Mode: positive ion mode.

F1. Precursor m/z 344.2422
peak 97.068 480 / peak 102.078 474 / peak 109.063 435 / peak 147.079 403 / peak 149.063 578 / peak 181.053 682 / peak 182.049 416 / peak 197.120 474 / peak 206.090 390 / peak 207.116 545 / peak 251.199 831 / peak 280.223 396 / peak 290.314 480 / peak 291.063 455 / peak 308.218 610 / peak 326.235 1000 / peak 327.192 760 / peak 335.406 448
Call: Ion formula probably C18H34NO5+. Another ion of the same compound would help confirm this. Some main peaks are unassigned, so the spectrum may be mixed. Eluted at 3.4 min.

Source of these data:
Organism: Homo sapiens
Instrument: maXis
Sample metadata: material: skin swab, Arm; time: week 8.5; method: C18 positive ESI, maXis Q-TOF; treatment: personal products resumed; clinical group: healthy
Title: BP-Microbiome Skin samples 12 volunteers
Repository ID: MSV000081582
